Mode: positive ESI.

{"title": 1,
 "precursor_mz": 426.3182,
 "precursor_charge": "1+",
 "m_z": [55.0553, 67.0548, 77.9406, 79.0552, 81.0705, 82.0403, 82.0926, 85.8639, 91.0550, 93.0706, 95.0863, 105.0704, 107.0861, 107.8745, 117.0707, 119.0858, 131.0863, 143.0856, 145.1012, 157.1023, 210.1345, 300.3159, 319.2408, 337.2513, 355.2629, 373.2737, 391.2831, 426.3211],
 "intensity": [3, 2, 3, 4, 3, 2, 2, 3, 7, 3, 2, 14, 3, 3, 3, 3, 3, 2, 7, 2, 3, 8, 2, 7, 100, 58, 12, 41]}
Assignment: Small ions: 145.1012 C11H13+, 105.0704 C8H9+, 91.0550 C7H7+. Retention 4.2 min.

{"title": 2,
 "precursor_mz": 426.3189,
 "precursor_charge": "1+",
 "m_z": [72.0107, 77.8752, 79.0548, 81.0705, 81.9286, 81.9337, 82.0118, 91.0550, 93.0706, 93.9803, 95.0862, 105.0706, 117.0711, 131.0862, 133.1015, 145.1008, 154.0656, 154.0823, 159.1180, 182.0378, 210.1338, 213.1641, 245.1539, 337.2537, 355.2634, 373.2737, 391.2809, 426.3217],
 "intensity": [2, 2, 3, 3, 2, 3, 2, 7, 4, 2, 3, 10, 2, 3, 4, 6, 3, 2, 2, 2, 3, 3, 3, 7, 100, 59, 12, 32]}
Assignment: [M+NH4]+ of C24H40O5; best candidate, uncertain: cholic acid, CC(CCC(=O)O)C1CCC2C3C(O)CC4CC(O)CCC4(C)C3CC(O)C12C. Likely class: Steroids and steroid derivatives. Confidence 0.53. Retention 4.2 min.
Possible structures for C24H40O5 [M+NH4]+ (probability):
- cholic acid, CC(CCC(=O)O)C1CCC2C3C(O)CC4CC(O)CCC4(C)C3CC(O)C12C: 0.53
- Muricholic acid, CC(CCC(=O)O)C1CCC2C3C(O)C(O)C4CC(O)CCC4(C)C3CCC12C: 0.07
- something else: 0.40
Assigned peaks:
- 426.3217 C24H44NO5+ precursor
- 373.2737 C24H37O3+
- 355.2634 C24H35O2+
- 337.2537 C24H33O+
- 145.1008 C11H13+
- 105.0706 C8H9+
- 91.0550 C7H7+

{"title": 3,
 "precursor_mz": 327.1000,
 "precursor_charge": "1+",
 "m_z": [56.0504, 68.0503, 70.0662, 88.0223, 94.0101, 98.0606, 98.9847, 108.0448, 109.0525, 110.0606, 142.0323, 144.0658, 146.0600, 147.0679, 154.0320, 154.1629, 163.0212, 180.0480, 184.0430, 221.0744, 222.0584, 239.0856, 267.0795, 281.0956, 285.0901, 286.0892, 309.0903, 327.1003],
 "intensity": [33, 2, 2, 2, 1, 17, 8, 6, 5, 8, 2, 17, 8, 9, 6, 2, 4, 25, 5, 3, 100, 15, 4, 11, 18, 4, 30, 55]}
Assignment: Losses from the precursor: H2O to 309.0903, C2H2O to 285.0901, CH2O2 to 281.0956. Small ions: 144.0658 C6H10NO3+, 110.0606 C6H8NO+, 108.0448 C6H6NO+, 98.0606 C5H8NO+. Retention 5.4 min.

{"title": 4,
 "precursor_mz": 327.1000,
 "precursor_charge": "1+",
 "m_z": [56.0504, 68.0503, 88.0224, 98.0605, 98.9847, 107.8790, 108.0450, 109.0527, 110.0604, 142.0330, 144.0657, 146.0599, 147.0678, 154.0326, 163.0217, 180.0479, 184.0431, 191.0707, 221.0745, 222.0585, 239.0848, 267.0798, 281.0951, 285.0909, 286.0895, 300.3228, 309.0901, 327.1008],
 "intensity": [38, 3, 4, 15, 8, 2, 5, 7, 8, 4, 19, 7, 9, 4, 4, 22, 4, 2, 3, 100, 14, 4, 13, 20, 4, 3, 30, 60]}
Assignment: Losses from the precursor: H2O to 309.0901, CH2O2 to 281.0951. Small ions: 144.0657 C6H10NO3+, 110.0604 C6H8NO+, 108.0450 C6H6NO+, 98.0605 C5H8NO+, 56.0504 C3H6N+. Tentative formulas, best first: C14H19N2O5S+ (93% of fragment height). Retention 5.5 min.

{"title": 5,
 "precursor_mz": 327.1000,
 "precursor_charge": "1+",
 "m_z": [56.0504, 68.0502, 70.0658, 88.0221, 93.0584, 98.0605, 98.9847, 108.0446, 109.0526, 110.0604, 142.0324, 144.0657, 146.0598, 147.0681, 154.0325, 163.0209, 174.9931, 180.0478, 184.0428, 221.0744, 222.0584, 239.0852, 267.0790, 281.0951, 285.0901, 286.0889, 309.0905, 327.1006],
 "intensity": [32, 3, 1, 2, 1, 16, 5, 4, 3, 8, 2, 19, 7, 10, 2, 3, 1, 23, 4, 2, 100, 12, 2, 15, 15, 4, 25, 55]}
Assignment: Losses from the precursor: H2O to 309.0905, C2H2O to 285.0901, CH2O2 to 281.0951. Small ions: 144.0657 C6H10NO3+, 110.0604 C6H8NO+, 98.0605 C5H8NO+. Retention 5.5 min.

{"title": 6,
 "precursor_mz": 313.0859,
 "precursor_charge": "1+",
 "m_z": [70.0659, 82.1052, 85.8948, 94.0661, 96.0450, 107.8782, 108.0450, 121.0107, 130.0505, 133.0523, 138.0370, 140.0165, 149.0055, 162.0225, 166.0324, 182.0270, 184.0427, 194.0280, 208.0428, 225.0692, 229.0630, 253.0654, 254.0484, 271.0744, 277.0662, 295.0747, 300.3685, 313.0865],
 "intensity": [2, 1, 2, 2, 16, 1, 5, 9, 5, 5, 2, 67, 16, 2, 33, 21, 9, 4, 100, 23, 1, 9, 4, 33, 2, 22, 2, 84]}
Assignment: Likely Acetaminophen mercapturate, CC(=O)Nc1ccc(O)c(SCC(NC(C)=O)C(=O)O)c1 (C13H16N2O5S, [M+H]+). Likely class: Carboxylic acids and derivatives. Confidence 0.73. Retention 5.5 min.
Possible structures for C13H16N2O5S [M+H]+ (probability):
- Acetaminophen mercapturate, CC(=O)Nc1ccc(O)c(SCC(NC(C)=O)C(=O)O)c1: 0.73
- something else: 0.27
Assigned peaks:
- 313.0865 C13H17N2O5S+ precursor
- 295.0747 C13H15N2O4S+
- 271.0744 C11H15N2O4S+
- 254.0484 C11H12NO4S+
- 253.0654 C11H13N2O3S+
- 225.0692 C10H13N2O2S+
- 208.0428 C10H10NO2S+
- 184.0427 C8H10NO2S+ (piece *Sc1cc(NC(C)=O)ccc1O)
- 182.0270 C8H8NO2S+ (piece *Sc1cc(NC(C)=O)ccc1O)
- 166.0324 C8H8NOS+
- 149.0055 C8H5OS+
- 140.0165 C6H6NOS+
- 130.0505 C5H8NO3+ (piece *CC(NC(C)=O)C(=O)O)
- 121.0107 C7H5S+
- 108.0450 C6H6NO+
- 96.0450 C5H6NO+

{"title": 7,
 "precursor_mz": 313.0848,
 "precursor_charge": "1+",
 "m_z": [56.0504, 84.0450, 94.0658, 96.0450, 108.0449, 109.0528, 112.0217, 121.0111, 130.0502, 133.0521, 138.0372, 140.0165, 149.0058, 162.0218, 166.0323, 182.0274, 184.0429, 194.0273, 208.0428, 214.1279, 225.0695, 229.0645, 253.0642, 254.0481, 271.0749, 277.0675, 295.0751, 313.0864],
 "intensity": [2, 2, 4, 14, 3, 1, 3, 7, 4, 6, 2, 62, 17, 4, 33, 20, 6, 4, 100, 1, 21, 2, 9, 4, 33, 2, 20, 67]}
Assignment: Likely Acetaminophen mercapturate, CC(=O)Nc1ccc(O)c(SCC(NC(C)=O)C(=O)O)c1 (C13H16N2O5S, [M+H]+). Confidence 0.74. Retention 5.6 min.
Possible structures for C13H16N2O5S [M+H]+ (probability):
- Acetaminophen mercapturate, CC(=O)Nc1ccc(O)c(SCC(NC(C)=O)C(=O)O)c1: 0.74
- something else: 0.26
Assigned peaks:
- 313.0864 C13H17N2O5S+ precursor
- 295.0751 C13H15N2O4S+
- 271.0749 C11H15N2O4S+
- 254.0481 C11H12NO4S+
- 253.0642 C11H13N2O3S+
- 225.0695 C10H13N2O2S+
- 208.0428 C10H10NO2S+
- 184.0429 C8H10NO2S+ (piece *Sc1cc(NC(C)=O)ccc1O)
- 182.0274 C8H8NO2S+ (piece *Sc1cc(NC(C)=O)ccc1O)
- 166.0323 C8H8NOS+
- 149.0058 C8H5OS+
- 140.0165 C6H6NOS+
- 121.0111 C7H5S+
- 96.0450 C5H6NO+

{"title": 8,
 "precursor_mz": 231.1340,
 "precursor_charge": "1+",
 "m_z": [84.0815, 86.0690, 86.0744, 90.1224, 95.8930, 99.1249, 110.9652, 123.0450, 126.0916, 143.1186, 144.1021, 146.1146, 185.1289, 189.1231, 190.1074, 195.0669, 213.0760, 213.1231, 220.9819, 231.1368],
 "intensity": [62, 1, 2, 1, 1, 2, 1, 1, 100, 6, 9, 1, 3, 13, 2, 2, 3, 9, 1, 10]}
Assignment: Likely N,N'-Diacetyl-lysine, CC(=O)NCCCCC(NC(C)=O)C(=O)O (C10H18N2O4, [M+H]+). Confidence 0.76. Retention 5.8 min.
Possible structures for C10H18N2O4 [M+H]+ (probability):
- N,N'-Diacetyl-lysine, CC(=O)NCCCCC(NC(C)=O)C(=O)O: 0.76
- something else: 0.24
Assigned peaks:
- 231.1368 C10H19N2O4+ precursor
- 213.1231 C10H17N2O3+
- 189.1231 C8H17N2O3+
- 144.1021 C7H14NO2+
- 143.1186 C7H15N2O+
- 126.0916 C7H12NO+
- 84.0815 C5H10N+

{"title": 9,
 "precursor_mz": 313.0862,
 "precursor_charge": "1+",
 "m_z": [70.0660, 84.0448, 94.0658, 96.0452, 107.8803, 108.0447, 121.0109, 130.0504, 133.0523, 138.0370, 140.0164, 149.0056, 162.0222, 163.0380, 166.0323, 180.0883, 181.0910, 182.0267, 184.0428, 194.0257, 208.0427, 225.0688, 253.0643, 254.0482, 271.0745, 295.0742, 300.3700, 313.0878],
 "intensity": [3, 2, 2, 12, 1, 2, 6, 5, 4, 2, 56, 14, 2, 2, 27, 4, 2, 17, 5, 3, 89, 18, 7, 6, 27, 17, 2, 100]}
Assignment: Small ions: 130.0504 C5H8NO3+, 96.0452 C5H6NO+. Tentative formulas, best first: C13H17N2O5S+ (92% of fragment height). Retention 5.9 min.

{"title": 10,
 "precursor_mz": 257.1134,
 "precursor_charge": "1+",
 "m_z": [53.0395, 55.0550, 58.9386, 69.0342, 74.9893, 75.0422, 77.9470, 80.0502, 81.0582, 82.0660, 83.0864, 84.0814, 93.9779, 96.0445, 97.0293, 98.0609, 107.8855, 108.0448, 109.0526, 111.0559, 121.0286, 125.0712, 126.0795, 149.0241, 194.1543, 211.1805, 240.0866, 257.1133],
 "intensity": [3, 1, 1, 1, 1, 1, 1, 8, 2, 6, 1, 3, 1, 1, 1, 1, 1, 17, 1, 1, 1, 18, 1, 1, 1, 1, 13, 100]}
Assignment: [M+H]+ of C11H16N2O5; best candidate, uncertain: 1-(beta-Ribofuranosyl)-1,4-dihydronicotinamide, NC(=O)C1=CN(C2OC(CO)C(O)C2O)C=CC1. Confidence 0.50. Retention 6.1 min.
Possible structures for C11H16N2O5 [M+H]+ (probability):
- 1-(beta-Ribofuranosyl)-1,4-dihydronicotinamide, NC(=O)C1=CN(C2OC(CO)C(O)C2O)C=CC1: 0.50
- something else: 0.50
Assigned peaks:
- 257.1133 C11H17N2O5+ precursor
- 240.0866 C11H14NO5+
- 149.0241 C8H5O3+
- 125.0712 C6H9N2O+
- 111.0559 C5H7N2O+
- 108.0448 C6H6NO+
- 84.0814 C5H10N+
- 83.0864 C6H11+
- 82.0660 C5H8N+
- 80.0502 C5H6N+
- 69.0342 C4H5O+
- 55.0550 C4H7+
- 53.0395 C4H5+

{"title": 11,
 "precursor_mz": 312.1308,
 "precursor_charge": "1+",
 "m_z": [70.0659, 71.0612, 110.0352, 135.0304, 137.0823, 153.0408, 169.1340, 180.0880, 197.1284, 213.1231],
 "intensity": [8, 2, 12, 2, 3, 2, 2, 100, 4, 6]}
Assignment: [M+H]+ of C12H17N5O5; probably N2,N2-Dimethylguanosine, CN(C)c1nc2c(ncn2C2OC(CO)C(O)C2O)c(=O)[nH]1 or a near isomer. Likely class: Purine nucleosides. Confidence 0.75. Retention 6.2 min.
Possible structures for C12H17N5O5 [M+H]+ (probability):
- N2,N2-Dimethylguanosine, CN(C)c1nc2c(ncn2C2OC(CO)C(O)C2O)c(=O)[nH]1: 0.38
- something else: 0.62
Assigned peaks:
- 213.1231 C10H17N2O3+
- 180.0880 C7H10N5O+
- 110.0352 C4H4N3O+
- 70.0659 C4H8N+

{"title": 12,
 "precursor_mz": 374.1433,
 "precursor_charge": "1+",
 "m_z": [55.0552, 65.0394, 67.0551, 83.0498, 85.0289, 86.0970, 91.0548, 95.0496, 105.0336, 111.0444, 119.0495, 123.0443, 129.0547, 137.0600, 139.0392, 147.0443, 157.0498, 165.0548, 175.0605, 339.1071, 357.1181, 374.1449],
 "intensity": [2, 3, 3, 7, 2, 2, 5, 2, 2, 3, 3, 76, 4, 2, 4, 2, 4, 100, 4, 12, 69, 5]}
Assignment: Tentative composition C16H24NO9+. Confidence 0.69. Retention 6.4 min.
Assigned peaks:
- 374.1449 C16H24NO9+ precursor
- 357.1181 C16H21O9+
- 339.1071 C16H19O8+
- 165.0548 C9H9O3+
- 139.0392 C7H7O3+
- 123.0443 C7H7O2+
- 91.0548 C7H7+
- 83.0498 C5H7O+

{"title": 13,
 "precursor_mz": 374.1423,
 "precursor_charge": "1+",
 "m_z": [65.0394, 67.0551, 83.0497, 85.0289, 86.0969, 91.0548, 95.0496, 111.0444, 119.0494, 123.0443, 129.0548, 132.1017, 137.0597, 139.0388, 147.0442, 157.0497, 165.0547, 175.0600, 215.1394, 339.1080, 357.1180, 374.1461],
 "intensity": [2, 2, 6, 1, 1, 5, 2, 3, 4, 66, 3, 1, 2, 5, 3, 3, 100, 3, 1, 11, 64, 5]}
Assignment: Tentative composition C16H24NO9+. Confidence 0.69. Retention 6.5 min.
Assigned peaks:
- 374.1461 C16H24NO9+ precursor
- 357.1180 C16H21O9+
- 339.1080 C16H19O8+
- 165.0547 C9H9O3+
- 139.0388 C7H7O3+
- 123.0443 C7H7O2+
- 119.0494 C8H7O+
- 91.0548 C7H7+
- 83.0497 C5H7O+

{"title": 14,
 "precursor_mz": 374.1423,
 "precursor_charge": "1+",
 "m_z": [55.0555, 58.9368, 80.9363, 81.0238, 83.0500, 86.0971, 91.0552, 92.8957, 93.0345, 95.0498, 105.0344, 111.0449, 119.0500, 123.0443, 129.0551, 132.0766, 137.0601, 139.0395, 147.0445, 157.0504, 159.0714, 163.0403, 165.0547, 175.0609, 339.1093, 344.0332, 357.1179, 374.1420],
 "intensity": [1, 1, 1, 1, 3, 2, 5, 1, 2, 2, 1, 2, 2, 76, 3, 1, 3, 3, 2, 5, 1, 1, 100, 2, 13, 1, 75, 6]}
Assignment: Tentative composition C16H24NO9+. Confidence 0.69. Retention 6.5 min.
Assigned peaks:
- 374.1420 C16H24NO9+ precursor
- 357.1179 C16H21O9+
- 339.1093 C16H19O8+
- 165.0547 C9H9O3+
- 157.0504 C7H9O4+
- 123.0443 C7H7O2+
- 91.0552 C7H7+

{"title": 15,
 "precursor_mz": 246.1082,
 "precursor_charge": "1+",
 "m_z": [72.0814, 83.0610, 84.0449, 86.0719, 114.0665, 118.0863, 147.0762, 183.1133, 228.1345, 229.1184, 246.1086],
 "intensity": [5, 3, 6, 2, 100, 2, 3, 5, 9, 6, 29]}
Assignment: C9H16N3O5+; most likely C9H15N3O5 as [M+H]+. No structure assigned. Confidence 0.85. Retention 7.5 min.
Assigned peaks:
- 246.1086 C9H16N3O5+ precursor
- 114.0665 C4H8N3O+
- 84.0449 C4H6NO+
- 72.0814 C4H10N+

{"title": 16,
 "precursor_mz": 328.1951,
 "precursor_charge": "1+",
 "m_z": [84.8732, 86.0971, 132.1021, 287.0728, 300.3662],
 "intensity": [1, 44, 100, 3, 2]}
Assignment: Small ions: 132.1021 C6H14NO2+, 86.0971 C5H12N+. Often a marker: 86.0971 (leucine or isoleucine immonium); isomers are possible. Tentative formulas, best first: C13H30NO8+ (80% of fragment height). Retention 7.6 min.

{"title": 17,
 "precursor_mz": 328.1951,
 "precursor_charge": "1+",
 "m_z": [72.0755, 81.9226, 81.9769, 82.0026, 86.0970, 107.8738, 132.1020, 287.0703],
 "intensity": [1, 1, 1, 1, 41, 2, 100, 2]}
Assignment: Small ions: 132.1020 C6H14NO2+, 86.0970 C5H12N+. Often a marker: 86.0970 (leucine or isoleucine immonium); isomers are possible. Tentative formulas, best first: C13H30NO8+ (70% of fragment height). Retention 7.6 min.

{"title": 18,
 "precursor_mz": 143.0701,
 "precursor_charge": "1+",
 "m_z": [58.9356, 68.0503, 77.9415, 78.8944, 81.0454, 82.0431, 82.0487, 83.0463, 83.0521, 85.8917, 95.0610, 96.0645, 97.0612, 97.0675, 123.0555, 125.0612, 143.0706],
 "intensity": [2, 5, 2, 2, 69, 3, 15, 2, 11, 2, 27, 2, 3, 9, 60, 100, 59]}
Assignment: Tentative composition C7H11O3+. Possibly formed in the source. Some main peaks are unassigned, so the spectrum may be mixed. Retention 7.9 min.

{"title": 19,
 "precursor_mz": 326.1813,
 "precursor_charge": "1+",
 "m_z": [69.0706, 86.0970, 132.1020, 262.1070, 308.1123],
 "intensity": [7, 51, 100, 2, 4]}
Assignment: Small ions: 132.1020 C6H14NO2+, 86.0970 C5H12N+, 69.0706 C5H9+. Often a marker: 86.0970 (leucine or isoleucine immonium); isomers are possible. Tentative formulas, best first: C13H28NO8+ (86% of fragment height). Retention 8.0 min.

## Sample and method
Source: Homo sapiens
Acquired on: Thermo Q Exactive HF hybrid Orbitrap
This injection: material: feces; time: infancy; clinical group: peanut allergic; chromatography: HILIC; SeQuant ZIC-pHILIC (150 x 2.1 mm,5um); allergic infant: Allergic infant
Title: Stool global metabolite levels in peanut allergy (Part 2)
